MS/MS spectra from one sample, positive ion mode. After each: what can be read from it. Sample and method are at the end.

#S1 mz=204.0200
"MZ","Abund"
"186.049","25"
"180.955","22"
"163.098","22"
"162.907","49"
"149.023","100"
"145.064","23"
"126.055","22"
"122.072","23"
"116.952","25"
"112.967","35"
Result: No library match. Formula: undetermined. By mass alone: 126.055 C6H8NO2+. Eluted at 8.1 min.

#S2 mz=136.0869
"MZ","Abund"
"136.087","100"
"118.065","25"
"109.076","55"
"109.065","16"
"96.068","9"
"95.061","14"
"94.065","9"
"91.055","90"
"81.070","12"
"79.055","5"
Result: Composition C7H10N3+; not identified further. Eluted at 8.2 min.

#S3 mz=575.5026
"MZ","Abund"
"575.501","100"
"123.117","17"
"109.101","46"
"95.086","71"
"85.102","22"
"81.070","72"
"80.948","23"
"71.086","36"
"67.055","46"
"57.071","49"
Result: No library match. Ranked ion formulas (unconfirmed): C37H67O4+, score 0.88. By mass alone: 109.101 C8H13+, 95.086 C7H11+, 81.070 C6H9+, 67.055 C5H7+, 57.071 C4H9+. Eluted at 8.3 min.

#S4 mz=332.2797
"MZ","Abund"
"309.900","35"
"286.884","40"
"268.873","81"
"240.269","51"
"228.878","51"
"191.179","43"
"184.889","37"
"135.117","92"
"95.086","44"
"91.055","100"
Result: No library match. Formula: undetermined. By mass alone: 95.086 C7H11+, 91.055 C7H7+. Eluted at 8.4 min.

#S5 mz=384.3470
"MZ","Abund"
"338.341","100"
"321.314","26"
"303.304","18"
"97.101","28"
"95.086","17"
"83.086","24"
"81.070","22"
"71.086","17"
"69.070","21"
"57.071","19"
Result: Likely formula C23H45NO3 ([M+H]+, ion C23H46NO3+). Estimated probability 0.95. Eluted at 8.5 min.
Possible structures for C23H45NO3 [M+H]+ (probability): 0.14 23-amino-23-oxotricosanoic acid, NC(=O)CCCCCCCCCCCCCCCCCCCCCC(=O)O | 0.86 not listed

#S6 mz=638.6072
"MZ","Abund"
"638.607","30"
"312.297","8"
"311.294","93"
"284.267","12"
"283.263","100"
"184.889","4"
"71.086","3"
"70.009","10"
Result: Composition C40H80NO4+; not identified further. Eluted at 8.9 min.

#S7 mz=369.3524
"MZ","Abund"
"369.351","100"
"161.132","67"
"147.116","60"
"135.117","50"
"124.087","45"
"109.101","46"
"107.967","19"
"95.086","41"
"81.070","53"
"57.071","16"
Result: Fragment formulas: 161.132 C12H17+, 147.116 C11H15+. Tentatively 5-beta-cholestan-3-beta,6-beta-diol, CC(C)CCCC(C)C1CCC2C3CC(O)C4CC(O)CCC4(C)C3CCC12C or a related isomer (C27H48O2, [M+H-2H2O]+). Class: Steroids and steroid derivatives. Estimated probability 0.67. Eluted at 8.9 min.

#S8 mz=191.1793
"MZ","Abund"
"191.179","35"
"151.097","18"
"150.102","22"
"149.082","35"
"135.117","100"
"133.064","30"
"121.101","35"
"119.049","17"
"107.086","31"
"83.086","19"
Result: Composition C14H23+; not identified further. A better scan would help confirm this. Estimated probability 0.96. Eluted at 9.1 min.

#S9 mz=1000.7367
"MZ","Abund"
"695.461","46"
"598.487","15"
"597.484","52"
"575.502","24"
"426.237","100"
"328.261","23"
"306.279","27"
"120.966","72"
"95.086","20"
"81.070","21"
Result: Likely formula C57H104NO9P ([M+Na]+, ion C57H104NNaO9P+). Class: Glycerophospholipids. Estimated probability 0.79. Eluted at 9.4 min.
Possible structures for C57H104NO9P [M+Na]+ (probability): 0.26 CCCCCC=CCC=CCCCCCCCC(=O)NCCOP(=O)(O)OCC(COC(=O)CCCCCCCCCCCCCCC)OC(=O)CCCCCCCC=CCC=CCCCCC | 0.12 CCCCCC=CCC=CCCCCCCCC(=O)NCCOP(=O)(O)OCC(COC(=O)CCCCCCCC=CCC=CCCCCC)OC(=O)CCCCCCCCCCCCCCC | 0.62 not listed

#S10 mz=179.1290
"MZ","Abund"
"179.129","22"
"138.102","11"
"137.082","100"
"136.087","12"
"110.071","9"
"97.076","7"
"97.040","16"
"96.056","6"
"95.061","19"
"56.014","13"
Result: Fragments: 137.082 C6H9N4+, 136.087 C7H10N3+, 95.061 C5H7N2+. Likely formula C9H14N4 ([M+H]+, ion C9H15N4+). Estimated probability 0.70. Eluted at 9.7 min.

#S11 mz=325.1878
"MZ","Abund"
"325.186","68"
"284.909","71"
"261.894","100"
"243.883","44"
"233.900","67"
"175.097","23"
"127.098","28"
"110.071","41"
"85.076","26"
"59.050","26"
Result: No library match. Formula: undetermined. By mass alone: 127.098 C5H11N4+, 110.071 C5H8N3+, 85.076 C4H9N2+, 59.050 C3H7O+. Eluted at 10.2 min.

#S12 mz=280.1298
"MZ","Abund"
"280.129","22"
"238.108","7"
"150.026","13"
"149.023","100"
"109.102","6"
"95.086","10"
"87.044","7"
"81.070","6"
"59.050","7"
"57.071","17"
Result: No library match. Ranked ion formulas (unconfirmed): C13H18N3O4+, score 0.08. By mass alone: 95.086 C7H11+, 87.044 C4H7O2+, 81.070 C6H9+, 59.050 C3H7O+, 57.071 C4H9+. Eluted at 10.5 min.

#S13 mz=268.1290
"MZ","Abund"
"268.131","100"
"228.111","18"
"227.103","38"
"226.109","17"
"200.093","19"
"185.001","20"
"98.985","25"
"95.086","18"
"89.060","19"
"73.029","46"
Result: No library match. Formula: undetermined. By mass alone: 95.086 C7H11+, 89.060 C4H9O2+, 73.029 C3H5O2+. Eluted at 10.9 min.

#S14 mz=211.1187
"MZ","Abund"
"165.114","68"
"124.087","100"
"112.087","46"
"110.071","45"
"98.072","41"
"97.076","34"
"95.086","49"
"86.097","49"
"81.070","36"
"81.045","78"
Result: Ion formula probably C9H15N4O2+. Estimated probability 0.75. Eluted at 11.5 min.

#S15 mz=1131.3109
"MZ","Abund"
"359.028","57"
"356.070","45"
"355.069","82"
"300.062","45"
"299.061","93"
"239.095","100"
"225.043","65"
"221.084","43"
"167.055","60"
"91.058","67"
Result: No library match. Formula: undetermined. Eluted at 11.6 min.

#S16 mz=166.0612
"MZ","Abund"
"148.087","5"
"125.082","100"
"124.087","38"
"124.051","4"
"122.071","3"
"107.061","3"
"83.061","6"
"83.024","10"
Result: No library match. Formula: undetermined. By mass alone: 83.061 C4H7N2+, 83.024 C3H3N2O+. Eluted at 11.8 min.

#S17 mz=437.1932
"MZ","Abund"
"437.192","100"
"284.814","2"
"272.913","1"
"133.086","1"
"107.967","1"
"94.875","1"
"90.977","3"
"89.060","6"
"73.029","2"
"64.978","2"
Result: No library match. Formula: undetermined. By mass alone: 89.060 C4H9O2+, 73.029 C3H5O2+. Eluted at 12.0 min.

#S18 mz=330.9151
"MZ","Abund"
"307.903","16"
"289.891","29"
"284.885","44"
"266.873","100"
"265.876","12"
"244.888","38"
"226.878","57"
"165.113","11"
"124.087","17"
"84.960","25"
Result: Reads as inorganic or metal-containing ion. Estimated probability 0.80. Eluted at 12.2 min.

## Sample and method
Instrument: Q Exactive
Study design: Surfaces in office, research and teaching buildings were swabbed to profile the chemical makeup of the built environment. The design compares building types and surface materials, with blanks, pooled QC and standards as controls.
Run type: standard
Method: C18 positive ESI Q Exactive Plus
Title: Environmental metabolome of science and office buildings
